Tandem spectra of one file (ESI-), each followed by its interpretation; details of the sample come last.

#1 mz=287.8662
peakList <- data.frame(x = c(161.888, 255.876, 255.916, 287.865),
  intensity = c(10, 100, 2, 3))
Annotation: Reads as inorganic or metal-containing ion. This scan alone may not settle the call. (p = 0.78). RT = 35.3 min Collision energy 21.5.

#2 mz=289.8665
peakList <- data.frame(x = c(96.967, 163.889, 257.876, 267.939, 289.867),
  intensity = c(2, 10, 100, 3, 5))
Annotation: Reads as inorganic or metal-containing ion. This scan alone may not settle the call. (p = 0.78). RT = 35.3 min Collision energy 21.5.

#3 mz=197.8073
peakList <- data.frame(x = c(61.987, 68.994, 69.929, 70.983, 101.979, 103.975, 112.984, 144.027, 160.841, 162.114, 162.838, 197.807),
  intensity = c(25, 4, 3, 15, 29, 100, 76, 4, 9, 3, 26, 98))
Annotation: Reads as inorganic or metal-containing ion. (p = 0.80) The spectrum may be mixed. RT = 35.4 min Collision energy 21.5.

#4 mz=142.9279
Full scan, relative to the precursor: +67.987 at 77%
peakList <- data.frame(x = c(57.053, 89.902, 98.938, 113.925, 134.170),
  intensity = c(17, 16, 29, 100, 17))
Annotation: Reads as inorganic or metal-containing ion. (p = 0.65). RT = 35.4 min Collision energy 21.5.

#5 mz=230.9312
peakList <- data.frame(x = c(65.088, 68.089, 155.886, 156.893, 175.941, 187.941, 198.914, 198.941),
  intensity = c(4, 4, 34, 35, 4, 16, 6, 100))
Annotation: Reads as inorganic or metal-containing ion. (p = 0.80). RT = 35.4 min Collision energy 21.5.

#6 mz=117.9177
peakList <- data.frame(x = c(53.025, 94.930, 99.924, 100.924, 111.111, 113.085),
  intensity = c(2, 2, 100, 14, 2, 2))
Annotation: Reads as inorganic or metal-containing ion. This scan alone may not settle the call. (p = 0.78) The spectrum may be mixed. RT = 35.4 min Collision energy 21.5.

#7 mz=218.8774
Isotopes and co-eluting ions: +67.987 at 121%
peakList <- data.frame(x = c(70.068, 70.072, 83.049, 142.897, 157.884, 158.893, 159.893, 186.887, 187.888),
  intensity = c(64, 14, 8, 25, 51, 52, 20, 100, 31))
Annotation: Reads as inorganic or metal-containing ion. (p = 0.80). RT = 35.4 min Collision energy 21.5.

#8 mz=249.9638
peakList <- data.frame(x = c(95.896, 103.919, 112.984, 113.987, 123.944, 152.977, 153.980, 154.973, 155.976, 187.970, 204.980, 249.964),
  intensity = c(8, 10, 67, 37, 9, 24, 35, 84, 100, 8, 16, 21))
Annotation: Reads as inorganic or metal-containing ion. (p = 0.80) The spectrum may be mixed. RT = 35.4 min Collision energy 21.5.

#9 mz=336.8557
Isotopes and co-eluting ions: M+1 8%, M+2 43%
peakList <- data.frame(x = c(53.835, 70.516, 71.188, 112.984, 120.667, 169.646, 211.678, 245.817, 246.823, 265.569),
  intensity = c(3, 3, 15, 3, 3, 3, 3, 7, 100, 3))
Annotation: Reads as inorganic or metal-containing ion. This scan alone may not settle the call. (p = 0.78). RT = 35.4 min Collision energy 21.5.

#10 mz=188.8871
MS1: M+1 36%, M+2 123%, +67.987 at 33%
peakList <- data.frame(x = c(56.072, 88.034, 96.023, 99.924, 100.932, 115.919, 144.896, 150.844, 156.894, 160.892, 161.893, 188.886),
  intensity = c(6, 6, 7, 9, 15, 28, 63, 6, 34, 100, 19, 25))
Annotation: Reads as inorganic or metal-containing ion. (p = 0.80). RT = 35.4 min Collision energy 21.5.

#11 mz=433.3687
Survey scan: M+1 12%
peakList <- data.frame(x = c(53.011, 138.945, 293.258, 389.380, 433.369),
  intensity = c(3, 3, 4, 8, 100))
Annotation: Best ion formula, uncertain: C28H49O3-. RT = 35.4 min Collision energy 21.5.

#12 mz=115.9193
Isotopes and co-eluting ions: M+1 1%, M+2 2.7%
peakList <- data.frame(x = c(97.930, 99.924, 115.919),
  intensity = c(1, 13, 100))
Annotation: Reads as inorganic or metal-containing ion. This scan alone may not settle the call. (p = 0.78). RT = 35.4 min Collision energy 21.5.

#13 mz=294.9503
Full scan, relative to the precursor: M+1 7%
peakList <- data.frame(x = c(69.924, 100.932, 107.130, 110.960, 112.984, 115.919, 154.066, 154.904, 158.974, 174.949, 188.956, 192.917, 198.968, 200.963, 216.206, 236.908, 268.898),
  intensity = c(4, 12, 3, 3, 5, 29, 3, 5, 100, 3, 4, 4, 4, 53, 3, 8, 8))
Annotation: Reads as inorganic or metal-containing ion. (p = 0.80). RT = 35.4 min Collision energy 21.5.

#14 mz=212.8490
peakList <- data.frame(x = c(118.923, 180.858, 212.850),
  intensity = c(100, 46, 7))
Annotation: Reads as inorganic or metal-containing ion. (p = 0.80) The spectrum may be mixed. RT = 35.4 min Collision energy 21.5.

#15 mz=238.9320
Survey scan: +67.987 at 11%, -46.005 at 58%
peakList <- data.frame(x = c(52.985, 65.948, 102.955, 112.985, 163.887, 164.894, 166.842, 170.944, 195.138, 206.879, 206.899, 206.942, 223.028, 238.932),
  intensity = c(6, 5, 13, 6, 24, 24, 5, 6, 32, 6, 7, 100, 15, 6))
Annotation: Reads as inorganic or metal-containing ion. (p = 0.80). RT = 35.4 min Collision energy 21.5.

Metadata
Organism or sample type: Solanum lycopersicum
Acquired on: Thermo Q Exactive Plus Orbitrap
Method: C30 reversed phase, negative mode
Material: roots
Strain: Moneymaker
Extract: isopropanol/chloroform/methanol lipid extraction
Treatment: hypoxia (48 h waterlogging)
Run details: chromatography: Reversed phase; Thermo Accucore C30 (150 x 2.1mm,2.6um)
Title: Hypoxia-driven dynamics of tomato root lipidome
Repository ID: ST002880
